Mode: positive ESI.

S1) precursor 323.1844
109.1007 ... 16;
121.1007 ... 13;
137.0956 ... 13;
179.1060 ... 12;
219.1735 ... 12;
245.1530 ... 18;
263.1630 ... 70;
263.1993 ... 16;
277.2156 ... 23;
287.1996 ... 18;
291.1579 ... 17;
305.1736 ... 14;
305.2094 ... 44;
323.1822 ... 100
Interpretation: Tentative composition C18H27O5+. A better scan would help confirm this. Observed at 8.4 min.
Peaks:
- 109.1007 = C8H13+
- 121.1007 = C9H13+
- 137.0956 = C9H13O+
- 179.1060 = C11H15O2+
- 219.1735 = C15H23O+
- 245.1530 = C16H21O2+ (loss of C2H6O3)
- 263.1630 = C16H23O3+ (loss of C2H4O2)
- 291.1579 = C17H23O4+ (loss of CH4O)
- 305.1736 = C18H25O4+ (loss of H2O)
- 323.1822 = C18H27O5+ precursor

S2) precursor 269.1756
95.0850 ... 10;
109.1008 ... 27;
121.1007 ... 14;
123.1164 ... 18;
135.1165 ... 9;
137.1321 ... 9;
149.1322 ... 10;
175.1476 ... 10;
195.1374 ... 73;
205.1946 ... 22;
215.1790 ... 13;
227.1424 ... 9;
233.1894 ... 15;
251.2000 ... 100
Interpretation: Ion formula C15H25O4+; adduct and structure open. Observed at 8.8 min.
Peaks:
- 95.0850 = C7H11+
- 109.1008 = C8H13+
- 121.1007 = C9H13+
- 123.1164 = C9H15+
- 135.1165 = C10H15+
- 137.1321 = C10H17+
- 149.1322 = C11H17+
- 175.1476 = C13H19+ (loss of C2H6O4)
- 195.1374 = C12H19O2+ (loss of C3H6O2)

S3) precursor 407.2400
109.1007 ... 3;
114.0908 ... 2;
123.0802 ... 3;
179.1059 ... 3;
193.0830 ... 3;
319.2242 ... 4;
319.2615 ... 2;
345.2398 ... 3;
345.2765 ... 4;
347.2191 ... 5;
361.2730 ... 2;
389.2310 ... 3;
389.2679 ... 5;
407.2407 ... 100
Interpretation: C21H36NaO6+; most likely C21H36O6 as [M+Na]+. No structure assigned. Observed at 8.9 min.
Peaks:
- 109.1007 = C8H13+
- 123.0802 = C8H11O+
- 179.1059 = C11H15O2+
- 193.0830 = C9H14NaO3+
- 345.2398 = C20H34NaO3+ (loss of CH2O3)
- 407.2407 = C21H36NaO6+ precursor

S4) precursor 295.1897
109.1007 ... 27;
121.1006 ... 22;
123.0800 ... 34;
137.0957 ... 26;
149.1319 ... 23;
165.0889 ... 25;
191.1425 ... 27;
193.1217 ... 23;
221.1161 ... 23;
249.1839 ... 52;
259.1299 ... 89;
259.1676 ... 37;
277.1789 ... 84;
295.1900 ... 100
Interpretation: Ion formula C17H27O4+; adduct and structure open. Observed at 7.8 min.
Peaks:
- 109.1007 = C8H13+
- 121.1006 = C9H13+
- 123.0800 = C8H11O+
- 137.0957 = C9H13O+
- 149.1319 = C11H17+
- 191.1425 = C13H19O+
- 193.1217 = C12H17O2+
- 221.1161 = C13H17O3+ (loss of C4H10O)
- 249.1839 = C16H25O2+ (loss of CH2O2)
- 259.1676 = C17H23O2+ (loss of 2 H2O)
- 277.1789 = C17H25O3+ (loss of H2O)
- 295.1900 = C17H27O4+ precursor

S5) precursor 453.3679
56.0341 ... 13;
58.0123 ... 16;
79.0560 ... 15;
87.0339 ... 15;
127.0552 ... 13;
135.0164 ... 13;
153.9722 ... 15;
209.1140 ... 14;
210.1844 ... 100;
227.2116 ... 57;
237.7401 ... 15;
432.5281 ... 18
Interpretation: Tentative composition C26H49N2O4+. A better scan would help confirm this. Observed at 8.9 min.
Peaks:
- 210.1844 = C13H24NO+
- 227.2116 = C13H27N2O+

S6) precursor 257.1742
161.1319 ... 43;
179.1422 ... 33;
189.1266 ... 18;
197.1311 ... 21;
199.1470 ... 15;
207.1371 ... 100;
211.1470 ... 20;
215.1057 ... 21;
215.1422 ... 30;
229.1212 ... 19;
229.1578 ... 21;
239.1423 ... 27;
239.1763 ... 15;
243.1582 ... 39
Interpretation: A weak lead: FA 13:2;O2 methyl ester, C14H24O4, [M+H]+. Observed at 8.3 min.
Peaks:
- 161.1319 = C12H17+ (loss of C2H8O4)
- 179.1422 = C12H19O+ (loss of C2H6O3)
- 189.1266 = C13H17O+ (loss of CH8O3)
- 207.1371 = C13H19O2+ (loss of CH6O2)
- 243.1582 = C13H23O4+ (loss of CH2)

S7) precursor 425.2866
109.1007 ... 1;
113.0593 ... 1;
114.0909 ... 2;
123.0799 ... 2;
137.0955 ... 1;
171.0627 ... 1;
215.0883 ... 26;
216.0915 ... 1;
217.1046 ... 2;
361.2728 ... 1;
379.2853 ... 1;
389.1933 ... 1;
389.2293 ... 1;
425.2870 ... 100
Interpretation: [M+Na]+ of C22H42O6; a weak lead is Span 40, CCCCCCCCCCCCCCCC(=O)OCC(O)C1OCC(O)C1O or something close to it. Class: Fatty Acyls. Observed at 8.7 min.
Possible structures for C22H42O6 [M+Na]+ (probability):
- Span 40, CCCCCCCCCCCCCCCC(=O)OCC(O)C1OCC(O)C1O (0.56)
- other (0.44)
Peaks:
- 109.1007 = C8H13+
- 123.0799 = C8H11O+
- 215.0883 = C8H16NaO5+
- 217.1046 = C8H18NaO5+
- 425.2870 = C22H42NaO6+ precursor

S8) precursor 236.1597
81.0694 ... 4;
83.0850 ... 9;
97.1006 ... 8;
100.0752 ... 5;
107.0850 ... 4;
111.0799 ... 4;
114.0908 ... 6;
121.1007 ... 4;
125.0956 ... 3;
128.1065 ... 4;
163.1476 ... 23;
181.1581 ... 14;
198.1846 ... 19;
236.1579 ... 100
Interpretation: Low-mass fragments fit 163.1476 C12H19+, 128.1065 C7H14NO+, 125.0956 C8H13O+, 114.0908 C6H12NO+, 111.0799 C7H11O+, 100.0752 C5H10NO+, 97.1006 C7H13+, 83.0850 C6H11+, 81.0694 C6H9+. Observed at 8.8 min.

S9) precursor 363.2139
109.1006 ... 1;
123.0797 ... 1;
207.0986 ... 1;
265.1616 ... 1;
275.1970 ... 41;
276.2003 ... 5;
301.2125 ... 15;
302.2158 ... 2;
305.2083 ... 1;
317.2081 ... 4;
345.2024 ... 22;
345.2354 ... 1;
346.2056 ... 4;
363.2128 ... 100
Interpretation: C19H32NaO5+; most likely C19H32O5 as [M+Na]+. No structure assigned. Observed at 8.2 min.
Peaks:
- 275.1970 = C16H28NaO2+ (loss of C3H4O3)
- 301.2125 = C18H30NaO2+ (loss of CH2O3)
- 317.2081 = C18H30NaO3+ (loss of CH2O2)
- 345.2024 = C19H30NaO4+ (loss of H2O)
- 363.2128 = C19H32NaO5+ precursor

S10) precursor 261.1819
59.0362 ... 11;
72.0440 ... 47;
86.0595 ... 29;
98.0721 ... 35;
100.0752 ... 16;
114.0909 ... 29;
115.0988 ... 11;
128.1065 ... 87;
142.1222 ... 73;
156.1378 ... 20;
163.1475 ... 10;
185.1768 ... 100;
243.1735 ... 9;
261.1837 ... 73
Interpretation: Low-mass fragments fit 163.1475 C12H19+, 156.1378 C9H18NO+, 142.1222 C8H16NO+, 128.1065 C7H14NO+, 114.0909 C6H12NO+, 100.0752 C5H10NO+, 86.0595 C4H8NO+, 72.0440 C3H6NO+. Observed at 8.6 min.

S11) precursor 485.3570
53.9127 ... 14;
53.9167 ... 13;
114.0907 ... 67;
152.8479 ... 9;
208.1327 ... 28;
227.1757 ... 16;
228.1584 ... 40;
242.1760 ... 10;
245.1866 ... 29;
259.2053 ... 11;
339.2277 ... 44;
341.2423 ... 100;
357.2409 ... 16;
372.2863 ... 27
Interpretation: Tentative composition C26H49N2O6+. Observed at 7.9 min.
Peaks:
- 114.0907 = C6H12NO+
- 208.1327 = C12H18NO2+
- 228.1584 = C12H22NO3+
- 259.2053 = C18H27O+
- 339.2277 = C18H31N2O4+
- 341.2423 = C18H33N2O4+
- 357.2409 = C23H33O3+

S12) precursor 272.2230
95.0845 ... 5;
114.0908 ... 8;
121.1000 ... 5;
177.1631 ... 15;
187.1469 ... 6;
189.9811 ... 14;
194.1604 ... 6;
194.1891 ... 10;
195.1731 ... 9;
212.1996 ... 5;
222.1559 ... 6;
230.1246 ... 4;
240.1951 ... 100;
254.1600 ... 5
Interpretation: C15H30NO3+; most likely C15H29NO3 as [M+H]+. No structure assigned. Observed at 8.6 min.
Peaks:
- 95.0845 = C7H11+
- 114.0908 = C6H12NO+
- 121.1000 = C9H13+
- 177.1631 = C13H21+ (loss of C2H9NO3)
- 187.1469 = C14H19+ (loss of CH11NO3)
- 194.1891 = C13H24N+ (loss of C2H6O3)
- 195.1731 = C13H23O+ (loss of C2H7NO2)
- 212.1996 = C13H26NO+ (loss of C2H4O2)
- 240.1951 = C14H26NO2+ (loss of CH4O)

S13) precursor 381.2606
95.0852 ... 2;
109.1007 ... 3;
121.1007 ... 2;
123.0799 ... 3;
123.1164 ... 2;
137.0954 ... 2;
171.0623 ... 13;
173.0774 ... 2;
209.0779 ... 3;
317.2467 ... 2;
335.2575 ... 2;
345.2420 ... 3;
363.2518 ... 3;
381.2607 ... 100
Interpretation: Low-mass fragments fit 137.0954 C9H13O+, 123.1164 C9H15+, 123.0799 C8H11O+, 121.1007 C9H13+, 109.1007 C8H13+, 95.0852 C7H11+. Observed at 8.6 min.

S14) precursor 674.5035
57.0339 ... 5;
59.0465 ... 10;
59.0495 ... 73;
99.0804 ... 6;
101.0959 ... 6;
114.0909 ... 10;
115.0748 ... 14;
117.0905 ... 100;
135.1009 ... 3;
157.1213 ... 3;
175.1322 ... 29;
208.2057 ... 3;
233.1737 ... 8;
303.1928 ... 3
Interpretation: Likely PPG (11), CC(O)COC(C)COC(C)COC(C)COC(C)COC(C)COC(C)COC(C)COC(C)COC(C)COC(C)CO (C33H68O12, [M+NH4]+). Class: Organooxygen compounds. Observed at 8.5 min.
Possible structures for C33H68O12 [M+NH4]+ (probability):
- PPG (11), CC(O)COC(C)COC(C)COC(C)COC(C)COC(C)COC(C)COC(C)COC(C)COC(C)COC(C)CO (0.87)
- other (0.13)
Peaks:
- 57.0339 = C3H5O+
- 59.0495 = C3H7O+
- 99.0804 = C6H11O+
- 101.0959 = C6H13O+
- 115.0748 = C6H11O2+
- 117.0905 = C6H13O2+
- 175.1322 = C9H19O3+
- 233.1737 = C12H25O4+

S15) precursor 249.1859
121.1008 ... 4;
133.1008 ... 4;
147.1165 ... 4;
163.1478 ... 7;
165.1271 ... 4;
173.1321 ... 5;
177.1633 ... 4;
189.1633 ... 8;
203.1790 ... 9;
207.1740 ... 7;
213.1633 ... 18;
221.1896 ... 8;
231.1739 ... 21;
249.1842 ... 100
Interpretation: C16H25O2+; most likely C16H24O2 as [M+H]+. No structure assigned. Observed at 8.9 min.
Peaks:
- 121.1008 = C9H13+
- 133.1008 = C10H13+
- 147.1165 = C11H15+
- 163.1478 = C12H19+ (loss of C4H6O2)
- 165.1271 = C11H17O+ (loss of C5H8O)
- 173.1321 = C13H17+ (loss of C3H8O2)
- 177.1633 = C13H21+ (loss of C3H4O2)
- 189.1633 = C14H21+ (loss of C2H4O2)
- 203.1790 = C15H23+ (loss of CH2O2)
- 207.1740 = C14H23O+ (loss of C2H2O)
- 213.1633 = C16H21+ (loss of 2 H2O)
- 221.1896 = C15H25O+ (loss of CO)
- 231.1739 = C16H23O+ (loss of H2O)
- 249.1842 = C16H25O2+ precursor

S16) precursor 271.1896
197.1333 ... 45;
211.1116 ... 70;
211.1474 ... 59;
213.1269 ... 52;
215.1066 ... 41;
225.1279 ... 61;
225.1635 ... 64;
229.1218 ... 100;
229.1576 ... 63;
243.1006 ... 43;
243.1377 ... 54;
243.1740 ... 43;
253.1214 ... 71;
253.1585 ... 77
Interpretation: Tentative composition C15H27O4+. This spectrum alone may not be enough to confirm it. Observed at 7.9 min.

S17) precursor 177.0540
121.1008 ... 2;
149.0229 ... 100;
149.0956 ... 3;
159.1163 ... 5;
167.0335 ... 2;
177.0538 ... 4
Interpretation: [M+H-H2O]+ of C10H10O4; probably Monoethyl phthalate, CCOC(=O)c1ccccc1C(=O)O or a near isomer. Observed at 7.9 min.
Possible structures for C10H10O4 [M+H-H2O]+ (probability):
- Monoethyl phthalate, CCOC(=O)c1ccccc1C(=O)O (0.32)
- other (0.68)
Peaks:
- 149.0229 = C8H5O3+ (loss of C2H4)
- 177.0538 = C10H9O3+ precursor

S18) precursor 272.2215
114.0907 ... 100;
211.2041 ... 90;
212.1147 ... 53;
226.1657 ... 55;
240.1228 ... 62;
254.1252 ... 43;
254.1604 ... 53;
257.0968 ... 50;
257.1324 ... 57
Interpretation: Ion formula C15H30NO3+; adduct and structure open. Observed at 7.8 min.

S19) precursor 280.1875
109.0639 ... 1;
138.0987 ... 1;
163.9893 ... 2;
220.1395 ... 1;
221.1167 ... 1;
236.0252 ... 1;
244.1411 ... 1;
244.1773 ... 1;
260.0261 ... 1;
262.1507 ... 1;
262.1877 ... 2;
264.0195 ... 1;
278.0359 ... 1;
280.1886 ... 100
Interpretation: Ion formula C14H27NNaO3+; adduct and structure open. Another ion of the same compound would help confirm this. Observed at 8.1 min.

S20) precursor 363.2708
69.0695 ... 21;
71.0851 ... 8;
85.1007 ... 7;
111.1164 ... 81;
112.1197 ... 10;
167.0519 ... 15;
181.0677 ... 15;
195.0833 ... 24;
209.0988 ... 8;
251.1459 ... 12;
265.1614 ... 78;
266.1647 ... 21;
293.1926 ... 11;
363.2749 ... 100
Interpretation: Low-mass fragments fit 111.1164 C8H15+, 85.1007 C6H13+, 71.0851 C5H11+, 69.0695 C5H9+. Formula candidates: C23H39OS+, score 0.18. Observed at 8.4 min.

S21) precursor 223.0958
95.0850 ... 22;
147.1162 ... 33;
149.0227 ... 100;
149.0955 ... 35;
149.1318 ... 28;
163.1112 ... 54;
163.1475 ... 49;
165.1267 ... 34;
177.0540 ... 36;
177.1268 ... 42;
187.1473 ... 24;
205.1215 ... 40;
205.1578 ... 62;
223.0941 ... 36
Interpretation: C12H15O4+; most likely C12H14O4 as [M+H]+. No structure assigned. A better scan would help confirm this. Observed at 7.9 min.
Possible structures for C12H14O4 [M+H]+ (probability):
- Diethyl phthalate, CCOC(=O)c1ccccc1C(=O)OCC (0.07)
- Monobutyl phthalate, CCCCOC(=O)c1ccccc1C(=O)O (0.04)
- other (0.89)
Peaks:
- 95.0850 = C7H11+
- 149.0227 = C8H5O3+ (loss of C4H10O)
- 149.0955 = C10H13O+ (loss of C2H2O3)
- 177.0540 = C10H9O3+ (loss of C2H6O)
- 223.0941 = C12H15O4+ precursor

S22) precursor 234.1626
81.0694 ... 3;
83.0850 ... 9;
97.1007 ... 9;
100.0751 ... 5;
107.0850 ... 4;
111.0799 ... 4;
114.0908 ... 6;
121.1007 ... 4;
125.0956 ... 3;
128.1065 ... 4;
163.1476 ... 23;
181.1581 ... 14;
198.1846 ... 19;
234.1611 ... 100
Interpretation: Tentative composition C12H25ClNO+. Observed at 8.8 min.
Peaks:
- 81.0694 = C6H9+
- 83.0850 = C6H11+
- 97.1007 = C7H13+
- 100.0751 = C5H10NO+
- 107.0850 = C8H11+
- 111.0799 = C7H11O+
- 114.0908 = C6H12NO+
- 121.1007 = C9H13+
- 125.0956 = C8H13O+
- 128.1065 = C7H14NO+
- 198.1846 = C12H24NO+ (loss of HCl)
- 234.1611 = C12H25ClNO+ precursor

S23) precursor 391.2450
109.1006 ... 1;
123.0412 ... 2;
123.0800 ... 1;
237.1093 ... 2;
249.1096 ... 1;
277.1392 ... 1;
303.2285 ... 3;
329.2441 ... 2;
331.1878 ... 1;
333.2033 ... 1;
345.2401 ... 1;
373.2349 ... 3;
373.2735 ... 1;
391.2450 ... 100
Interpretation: C21H36NaO5+; most likely C21H36O5 as [M+Na]+. No structure assigned. Observed at 8.6 min.
Possible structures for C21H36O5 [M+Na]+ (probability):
- CCC1OC(=O)C(C)C(O)C(C)C(O)C(C)CC(C)C(=O)C(C)=CC1C (0.15)
- CC1=CCC(C)OC(=O)CC(O)C(C)(C)C(=O)C(C)C(O)C(C)CCC1 (0.08)
- Carboprost, CCCCCC(C)(O)C=CC1C(O)CC(O)C1CC=CCCCC(=O)O (0.08)
- CCC1OC(=O)CC(O)C(C)C(O)C(C)CC(C)C(=O)C=CCCC1C (in silico) (0.03)
- other (0.66)
Peaks:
- 109.1006 = C8H13+
- 123.0412 = C5H8NaO2+
- 123.0800 = C8H11O+
- 237.1093 = C11H18NaO4+
- 249.1096 = C12H18NaO4+
- 277.1392 = C14H22NaO4+
- 303.2285 = C18H32NaO2+ (loss of C3H4O3)
- 329.2441 = C20H34NaO2+ (loss of CH2O3)
- 331.1878 = C18H28NaO4+ (loss of C3H8O)
- 345.2401 = C20H34NaO3+ (loss of CH2O2)
- 373.2349 = C21H34NaO4+ (loss of H2O)
- 391.2450 = C21H36NaO5+ precursor

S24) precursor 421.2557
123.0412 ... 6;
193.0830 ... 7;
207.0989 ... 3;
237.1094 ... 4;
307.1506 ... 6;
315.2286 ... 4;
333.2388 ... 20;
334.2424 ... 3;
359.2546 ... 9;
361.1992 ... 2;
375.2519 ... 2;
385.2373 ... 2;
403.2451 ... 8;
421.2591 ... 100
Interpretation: Neutral losses: H2O to 403.2451. Formula candidates: C22H38NaO6+, score 0.31. Observed at 8.6 min.

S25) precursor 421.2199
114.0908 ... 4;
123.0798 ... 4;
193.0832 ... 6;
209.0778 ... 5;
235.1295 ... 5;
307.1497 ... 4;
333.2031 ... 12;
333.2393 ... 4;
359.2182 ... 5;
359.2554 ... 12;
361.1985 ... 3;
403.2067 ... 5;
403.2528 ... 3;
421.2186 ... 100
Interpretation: Neutral losses: C2H4O2 to 361.1985. Low-mass fragments fit 123.0798 C8H11O+, 114.0908 C6H12NO+. Observed at 7.8 min.

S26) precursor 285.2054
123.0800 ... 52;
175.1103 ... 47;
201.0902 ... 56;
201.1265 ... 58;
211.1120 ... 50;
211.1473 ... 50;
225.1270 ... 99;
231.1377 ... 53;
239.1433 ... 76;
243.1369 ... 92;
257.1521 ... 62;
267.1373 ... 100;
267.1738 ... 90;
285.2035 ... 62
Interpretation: Ion formula C16H29O4+; adduct and structure open. Another ion of the same compound would help confirm this. Observed at 8.2 min.

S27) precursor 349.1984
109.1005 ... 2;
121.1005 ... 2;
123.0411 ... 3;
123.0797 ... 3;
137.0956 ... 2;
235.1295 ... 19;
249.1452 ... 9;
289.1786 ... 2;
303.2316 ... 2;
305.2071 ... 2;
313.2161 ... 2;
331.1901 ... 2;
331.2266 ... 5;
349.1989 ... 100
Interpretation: Tentative composition C20H29O5+. Observed at 8.4 min.

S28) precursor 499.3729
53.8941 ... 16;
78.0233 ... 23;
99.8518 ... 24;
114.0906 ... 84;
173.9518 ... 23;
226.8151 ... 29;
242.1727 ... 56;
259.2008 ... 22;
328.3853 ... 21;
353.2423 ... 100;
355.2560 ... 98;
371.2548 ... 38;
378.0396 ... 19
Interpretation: Ion formula C27H51N2O6+; adduct and structure open. A better scan would help confirm this. Observed at 8.7 min.

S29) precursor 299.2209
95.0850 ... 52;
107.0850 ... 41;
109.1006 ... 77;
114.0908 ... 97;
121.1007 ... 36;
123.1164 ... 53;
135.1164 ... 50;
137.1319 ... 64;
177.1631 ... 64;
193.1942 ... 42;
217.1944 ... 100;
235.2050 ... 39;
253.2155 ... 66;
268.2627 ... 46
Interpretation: C17H31O4+; most likely C17H30O4 as [M+H]+. No structure assigned. Observed at 8.3 min.
Peaks:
- 95.0850 = C7H11+
- 107.0850 = C8H11+
- 109.1006 = C8H13+
- 121.1007 = C9H13+
- 123.1164 = C9H15+
- 135.1164 = C10H15+
- 137.1319 = C10H17+
- 177.1631 = C13H21+
- 193.1942 = C14H25+
- 217.1944 = C16H25+ (loss of CH6O4)
- 235.2050 = C16H27O+ (loss of CH2O2 + H2O)
- 253.2155 = C16H29O2+ (loss of CH2O2)

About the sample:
Source given for the study: environmental samples
MS platform: Q Exactive
Study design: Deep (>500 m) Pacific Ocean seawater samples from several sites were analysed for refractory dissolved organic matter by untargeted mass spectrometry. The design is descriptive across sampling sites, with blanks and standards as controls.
Material: deep seawater dissolved organic matter
Setting: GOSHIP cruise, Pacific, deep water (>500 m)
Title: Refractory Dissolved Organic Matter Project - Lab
